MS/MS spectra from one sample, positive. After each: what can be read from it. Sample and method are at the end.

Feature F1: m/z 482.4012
89.0597;54 95.0855;100[C7H11+] 107.0855;43[C8H11+] 109.1012;75[C8H13+] 111.0805;40[C7H11O+] 121.1012;47 135.1169;48[C10H15+] 149.1325;44[C11H17+] 161.1324;43[C12H17+] 163.1479;67[C12H19+] 189.1639;41[C14H21+] 203.1795;58[C15H23+] 423.3619;63 441.3726;40
Result: Ion formula probably C25H56NO7+. This scan alone may not settle the call. Estimated probability 0.87. tR 5.6 min.

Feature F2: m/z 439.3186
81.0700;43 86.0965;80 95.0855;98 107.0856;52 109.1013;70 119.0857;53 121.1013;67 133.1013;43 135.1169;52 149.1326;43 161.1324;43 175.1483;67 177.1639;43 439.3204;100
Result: Small ions: 161.1324 C12H17+, 149.1326 C11H17+, 135.1169 C10H15+, 133.1013 C10H13+, 119.0857 C9H11+, 109.1013 C8H13+, 107.0856 C8H11+, 95.0855 C7H11+, 86.0965 C5H12N+, 81.0700 C6H9+. Possible markers: 86.0965 (leucine or isoleucine immonium). Ranked ion formulas (unconfirmed): C24H43N2O5+ (100% of fragment height). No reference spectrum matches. tR 5.5 min.

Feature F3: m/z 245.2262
81.0700;28[C6H9+] 95.0855;32[C7H11+] 98.9842;51 119.0857;26[C9H11+] 121.1013;35 124.0871;27 133.1013;32[C10H13+] 135.1170;26[C10H15+] 147.1169;27[C11H15+ loss of C7H14] 149.1326;24[C11H17+ loss of C7H12] 161.1324;26[C12H17+ loss of C6H12] 163.1481;21[C12H19+ loss of C6H10] 173.0211;24 245.2261;100[C18H29+ (precursor)]
Result: Ion formula C18H29+; adduct and structure open. Estimated probability 1.00. tR 5.3 min.
Ranked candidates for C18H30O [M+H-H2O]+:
  octadeca-7,9,12,15-tetraen-6-ol, CCC=CCC=CCC=CC=CC(O)CCCCC (0.44)
  octadeca-3,6,10,12-tetraen-9-ol, CCC=CCC=CCC(O)C=CC=CCCCCC (0.06)
  octadeca-4,6,9,12-tetraen-3-ol, CCCCCC=CCC=CCC=CC=CC(O)CC (0.04)
  not listed (0.46)

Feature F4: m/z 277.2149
67.0545;57[C5H7+] 69.0701;19[C5H9+] 79.0543;29[C6H7+] 81.0700;74[C6H9+] 83.0855;24[C6H11+] 93.0698;47[C7H9+] 95.0854;78[C7H11+] 107.0855;37[C8H11+] 109.1012;39[C8H13+] 121.1012;95 123.1168;18[C9H15+] 135.1169;69[C10H15+] 149.1324;23[C11H17+] 277.2154;100[C16H30NaO2+ (precursor)]
Result: Ion formula probably C16H30NaO2+. This ion alone may not settle the call. Estimated probability 0.80. tR 5.5 min.

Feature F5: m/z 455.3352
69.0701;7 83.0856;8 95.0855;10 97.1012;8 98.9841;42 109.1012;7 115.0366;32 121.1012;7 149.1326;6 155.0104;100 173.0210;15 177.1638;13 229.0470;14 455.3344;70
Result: Ion C24H48NaO6+, likely [M+Na]+ of C24H48O6; structure open. tR 5.5 min.

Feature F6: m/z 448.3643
67.0546;32[C5H7+] 69.0702;36[C5H9+] 81.0700;69[C6H9+] 83.0856;37[C6H11+] 95.0855;100[C7H11+] 97.1012;31[C7H13+] 109.1013;58[C8H13+] 112.9999;29 121.1013;48 123.1169;25[C9H15+] 135.1170;58[C10H15+] 169.0260;46 247.2417;54 339.2892;41[C21H39O3+]
Result: Tentatively Diglyceryl monooleate, CCCCCCCCC=CCCCCCCCC(=O)OCC(O)COCC(O)CO or a related isomer (C24H46O6, [M+NH4]+). Estimated probability 0.51. tR 5.3 min.
Ranked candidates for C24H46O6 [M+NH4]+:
  Diglyceryl monooleate, CCCCCCCCC=CCCCCCCCC(=O)OCC(O)COCC(O)CO (0.28)
  [2-(2,3-dihydroxypropoxy)-3-hydroxypropyl] octadec-9-enoate, CCCCCCCCC=CCCCCCCCC(=O)OCC(CO)OCC(O)CO (0.09)
  CCCCCCCCC=CCCCCCCCC(=O)OC(CO)COCC(O)CO (0.06)
  not listed (0.57)

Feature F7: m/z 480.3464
60.0812;7[C3H10N+] 69.0702;3 86.0965;39[C5H12N+] 104.1070;100[C5H14NO+] 105.1103;5 125.0000;23[C2H6O4P+] 181.0261;15[C5H10O5P+] 184.0735;27[C5H15NO4P+] 240.0993;9[C8H19NO5P+] 310.1428;3 339.2891;2 356.1490;7 480.3457;31[C24H51NO6P+ (precursor)]
Result: Ion C24H51NO6P+, likely [M+H]+ of C24H50NO6P; structure open. Class: Glycerophospholipids. This scan alone may not settle the call. Estimated probability 0.80. tR 5.3 min.

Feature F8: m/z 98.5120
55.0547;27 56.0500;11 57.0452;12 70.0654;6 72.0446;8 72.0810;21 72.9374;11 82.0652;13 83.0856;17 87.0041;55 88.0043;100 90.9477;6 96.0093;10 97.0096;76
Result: Formula: undetermined. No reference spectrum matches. tR 5.4 min.

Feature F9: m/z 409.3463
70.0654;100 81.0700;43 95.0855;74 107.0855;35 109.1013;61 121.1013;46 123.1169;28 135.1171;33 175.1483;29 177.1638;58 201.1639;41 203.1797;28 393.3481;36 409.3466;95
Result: Small ions: 135.1171 C10H15+, 123.1169 C9H15+, 109.1013 C8H13+, 107.0855 C8H11+, 95.0855 C7H11+, 81.0700 C6H9+, 70.0654 C4H8N+. Possible markers: 70.0654 (proline immonium). Formula: undetermined. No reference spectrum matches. tR 5.5 min.

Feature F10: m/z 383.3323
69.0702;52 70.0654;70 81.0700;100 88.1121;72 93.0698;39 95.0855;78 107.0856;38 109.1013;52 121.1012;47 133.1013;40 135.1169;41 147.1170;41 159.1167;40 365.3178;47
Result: Small ions: 159.1167 C12H15+, 147.1170 C11H15+, 135.1169 C10H15+, 133.1013 C10H13+, 109.1013 C8H13+, 107.0856 C8H11+, 95.0855 C7H11+, 93.0698 C7H9+, 88.1121 C5H14N+, 81.0700 C6H9+, 70.0654 C4H8N+, 69.0702 C5H9+. Possible markers: 70.0654 (proline immonium). Formula: undetermined. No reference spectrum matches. tR 5.3 min.

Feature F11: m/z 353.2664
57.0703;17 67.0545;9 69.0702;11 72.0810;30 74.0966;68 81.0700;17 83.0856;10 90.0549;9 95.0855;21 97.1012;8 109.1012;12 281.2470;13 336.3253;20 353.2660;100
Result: Small ions: 109.1012 C8H13+, 97.1012 C7H13+, 95.0855 C7H11+, 90.0549 C3H8NO2+, 83.0856 C6H11+, 81.0700 C6H9+, 74.0966 C4H12N+, 72.0810 C4H10N+, 69.0702 C5H9+, 67.0545 C5H7+, 57.0703 C4H9+. Formula: undetermined. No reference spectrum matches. tR 5.5 min.

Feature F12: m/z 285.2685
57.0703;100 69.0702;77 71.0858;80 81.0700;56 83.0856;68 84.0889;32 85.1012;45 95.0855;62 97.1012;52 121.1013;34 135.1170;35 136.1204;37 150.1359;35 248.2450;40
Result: Small ions: 85.1012 C6H13+, 83.0856 C6H11+, 81.0700 C6H9+, 71.0858 C5H11+, 69.0702 C5H9+, 57.0703 C4H9+. Formula: undetermined. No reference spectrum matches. tR 5.5 min.

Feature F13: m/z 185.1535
55.0547;47[C4H7+] 57.0703;28[C4H9+] 69.0702;95[C5H9+] 83.0856;100[C6H11+] 93.0699;46[C7H9+ loss of C4H12O2] 97.0647;31[C6H9O+ loss of C5H12O] 97.1012;35[C7H13+ loss of C4H8O2] 107.0856;38[C8H11+ loss of C3H10O2] 109.1012;36[C8H13+ loss of C3H8O2] 116.9720;35 117.9798;71 119.9753;28 126.0550;44 149.1326;99[C11H17+ loss of 2 H2O]
Result: Likely delta-Undecalactone, CCCCCCC1CCCC(=O)O1 or a close isomer (C11H20O2, [M+H]+). Estimated probability 0.76. tR 5.5 min.
Ranked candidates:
  delta-Undecalactone, CCCCCCC1CCCC(=O)O1 as [M+H]+ (0.21)
  11-hydroxyundecanoic acid, O=C(O)CCCCCCCCCCO as [M+H-H2O]+ (0.06)
  CCCCCCC1(C)CCC(=O)O1 as [M+H]+ (0.04)
  not listed (0.69)

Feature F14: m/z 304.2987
57.0703;5[C4H9+] 67.0545;5[C5H7+] 69.0702;5[C5H9+] 80.0496;24[C5H6N+] 81.0700;9[C6H9+] 91.0541;7[C7H7+] 93.0698;10[C7H9+] 95.0855;8[C7H11+] 107.0855;7[C8H11+] 109.0648;11 119.0856;5[C9H11+] 121.1012;9 135.1170;5[C10H15+] 304.2989;100[C21H38N+ (precursor)]
Result: Ion formula probably C21H38N+. Estimated probability 0.65. tR 5.4 min.

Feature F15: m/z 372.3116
81.0700;18[C6H9+] 90.0549;21[C3H8NO2+] 95.0855;19[C7H11+] 97.0648;20[C6H9O+] 109.0648;18[C7H9O+] 109.1013;15[C8H13+] 121.1013;15 145.1014;12[C11H13+] 149.0962;100[C10H13O+] 151.0754;27[C9H11O2+] 191.1068;18[C12H15O2+] 275.2000;25 307.2258;14 355.2631;17
Result: Ion formula probably C21H42NO4+. Estimated probability 0.59. tR 5.3 min.

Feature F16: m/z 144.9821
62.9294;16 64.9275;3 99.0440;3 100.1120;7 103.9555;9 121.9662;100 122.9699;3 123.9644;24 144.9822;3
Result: Likely inorganic or metal-containing ion. Estimated probability 0.80. tR 5.3 min.

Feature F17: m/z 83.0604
56.0499;100[C3H6N+ loss of HCN] 57.0533;4 83.0605;50[C4H7N2+ (precursor)]
Result: Ion C4H7N2+, likely [M+H]+ of C4H6N2; structure open. Estimated probability 0.83. tR 5.5 min.
Ranked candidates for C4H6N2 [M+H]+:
  Fomepizole, Cc1cn[nH]c1 (0.29)
  4-methylimidazole, Cc1cnc[nH]1 (0.08)
  1-Methylimidazole, Cn1ccnc1 (0.08)
  2-Methylimidazole, Cc1ncc[nH]1 (0.04)
  not listed (0.51)

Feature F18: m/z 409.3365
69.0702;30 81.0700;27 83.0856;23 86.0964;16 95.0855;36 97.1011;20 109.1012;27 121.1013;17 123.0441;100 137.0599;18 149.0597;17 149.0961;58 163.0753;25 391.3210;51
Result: Small ions: 109.1012 C8H13+, 97.1011 C7H13+, 95.0855 C7H11+, 86.0964 C5H12N+, 83.0856 C6H11+, 81.0700 C6H9+, 69.0702 C5H9+. Formula: undetermined. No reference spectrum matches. tR 5.4 min.

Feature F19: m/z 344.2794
67.0545;62[C5H7+] 71.0858;63[C5H11+] 81.0700;79[C6H9+] 83.0856;44[C6H11+] 93.0699;62[C7H9+] 95.0855;61[C7H11+] 97.1012;76[C7H13+] 99.0804;62[C6H11O+] 107.0855;66[C8H11+] 109.1012;66[C8H13+] 125.0962;100[C8H13O+] 173.1174;48[C9H17O3+] 203.1279;71[C10H19O4+] 277.2155;87[C18H29O2+ loss of CH9NO2]
Result: Ion C19H38NO4+, likely [M+NH4]+ of C19H34O4; structure open. Estimated probability 0.87. tR 5.3 min.

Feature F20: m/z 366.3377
57.0703;9[C4H9+] 67.0546;12[C5H7+] 69.0702;13[C5H9+] 71.0858;19[C5H11+] 81.0700;23[C6H9+] 83.0857;10[C6H11+] 88.1121;100[C5H14N+] 89.0597;10 95.0855;22[C7H11+] 109.1014;12[C8H13+] 112.9998;15 121.1012;8 169.0260;22 366.3382;12[C23H44NO2+ (precursor)]
Result: Ion C23H44NO2+, likely [M+H]+ of C23H43NO2; structure open. Estimated probability 0.82. tR 5.4 min.
Ranked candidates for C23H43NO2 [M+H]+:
  N-pentyl-11-[(2S,3R)-3-pentyloxiran-2-yl]undec-9-enamide, CCCCCNC(=O)CCCCCCCC=CCC1OC1CCCCC (0.23)
  not listed (0.77)

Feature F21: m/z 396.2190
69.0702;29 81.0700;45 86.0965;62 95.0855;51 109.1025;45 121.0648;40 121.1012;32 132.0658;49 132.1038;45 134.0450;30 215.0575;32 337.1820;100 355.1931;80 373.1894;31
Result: Small ions: 132.0658 C5H10NO3+, 109.1025 C8H13+, 95.0855 C7H11+, 86.0965 C5H12N+, 81.0700 C6H9+, 69.0702 C5H9+. Possible markers: 86.0965 (leucine or isoleucine immonium). Ranked ion formulas (unconfirmed): C21H34NO4S+ (82% of fragment height); C24H30NO4+ (86% of fragment height). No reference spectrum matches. tR 5.5 min.

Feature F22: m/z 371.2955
62.0604;100 67.0546;34[C5H7+] 81.0700;59[C6H9+] 93.0699;39[C7H9+] 95.0855;60[C7H11+] 105.0699;25[C8H9+] 107.0855;34[C8H11+] 109.1013;39[C8H13+] 119.0857;32[C9H11+] 121.0649;34[C8H9O+] 121.1012;35 133.1015;31[C10H13+] 135.1169;27[C10H15+] 371.2990;35[C25H39O2+ (precursor)]
Result: Ion formula C25H39O2+; adduct and structure open. Estimated probability 0.97. tR 5.5 min.

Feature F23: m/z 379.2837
57.0703;4 81.0700;5[C6H9+] 95.0855;6[C7H11+] 111.0441;3 112.9998;3 123.0441;100[C7H7O2+] 124.0474;8 137.0599;3 149.0597;4 163.0752;4 169.0260;7 333.2780;4 361.2735;41[C23H37O3+ loss of H2O] 362.2767;13
Result: Ion formula probably C23H39O4+. This scan alone may not settle the call. Estimated probability 0.78. tR 5.4 min.

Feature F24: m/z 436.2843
67.0546;11[C5H7+] 69.0702;25[C5H9+] 81.0700;14[C6H9+] 83.0856;12[C6H11+] 91.0542;11[C7H7+] 95.0855;16[C7H11+] 105.0699;39[C8H9+] 123.0441;62[C7H7O2+] 137.0599;13[C8H9O2+] 163.0753;14[C10H11O2+] 312.1583;100[C19H22NO3+] 313.1618;23 368.2218;21[C23H30NO3+ loss of C5H8] 419.3519;24
Result: Ion C28H38NO3+, likely [M+H]+ of C28H37NO3; structure open. Estimated probability 0.79. tR 5.6 min.

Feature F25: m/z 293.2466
67.0545;60[C5H7+] 69.0701;12[C5H9+] 81.0700;98[C6H9+] 93.0698;12[C7H9+] 95.0854;100[C7H11+] 107.0855;13[C8H11+] 109.1012;51[C8H13+] 121.1012;15 123.1168;26[C9H15+] 135.1169;12[C10H15+] 137.1326;14[C10H17+] 149.1324;10[C11H17+] 173.1325;10 293.2462;13[C19H33O2+ (precursor)]
Result: A weak lead: FA 18:3 methyl ester, C19H32O2, [M+H]+. Estimated probability 0.59. tR 5.6 min.

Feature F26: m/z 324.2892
57.0703;10[C4H9+] 62.0604;100[C2H8NO+] 67.0545;7[C5H7+] 69.0702;9[C5H9+] 71.0858;10[C5H11+] 81.0700;13[C6H9+] 83.0856;9[C6H11+] 85.1012;7[C6H13+] 95.0855;14[C7H11+] 97.1012;8[C7H13+] 109.1012;8[C8H13+] 121.1012;7 135.1169;7[C10H15+] 324.2892;8[C20H38NO2+ (precursor)]
Result: Likely the lipid NAE 18:2 (C20H37NO2, [M+H]+). Estimated probability 0.80. tR 5.5 min.

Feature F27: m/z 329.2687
57.0703;17[C4H9+] 67.0545;30[C5H7+] 69.0702;23[C5H9+] 76.0395;100 81.0700;54[C6H9+] 83.0856;21[C6H11+] 95.0855;55[C7H11+] 97.1012;21[C7H13+] 107.0855;19[C8H11+] 109.1012;33[C8H13+] 121.1012;28 123.1168;17[C9H15+] 135.1170;22[C10H15+] 279.2311;27[C18H31O2+ loss of CH6O2]
Result: Ion formula C19H37O4+; adduct and structure open. Estimated probability 1.00. tR 5.3 min.

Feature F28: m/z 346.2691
62.0604;74[C2H8NO+] 67.0545;19[C5H7+] 69.0701;15[C5H9+] 81.0700;33[C6H9+] 93.0699;18[C7H9+] 95.0854;31[C7H11+] 105.0699;14[C8H9+] 109.1012;18[C8H13+] 119.0856;16[C9H11+] 121.1012;22 123.0441;85[C7H7O2+] 133.1013;18[C10H13+] 279.2313;15 346.2723;100[C20H37NNaO2+ (precursor)]
Result: A weak lead: NAE 18:2, C20H37NO2, [M+Na]+. This ion alone may not settle the call. Estimated probability 0.58. tR 5.5 min.

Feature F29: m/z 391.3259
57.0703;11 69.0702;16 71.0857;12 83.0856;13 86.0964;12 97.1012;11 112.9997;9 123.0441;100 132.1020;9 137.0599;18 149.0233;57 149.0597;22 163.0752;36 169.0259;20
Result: Small ions: 97.1012 C7H13+, 86.0964 C5H12N+, 83.0856 C6H11+, 71.0857 C5H11+, 69.0702 C5H9+, 57.0703 C4H9+. Formula: undetermined. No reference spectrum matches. tR 5.6 min.

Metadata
Sample origin: Mus musculus
Mass spectrometer: Q-Exactive
Preparation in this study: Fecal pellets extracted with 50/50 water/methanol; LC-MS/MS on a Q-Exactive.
Run details: material: feces; dose: 6 weeks; genotype: LDLR knockout; time: collection 1; setting: On counter; extract: 50/50 water/methanol; treatment: room air control; medium: high-fat diet; cage: 8; latitude and longitude as deposited: 32.84 N, 117.26 W
Project: Mouse Fecal Metabolites
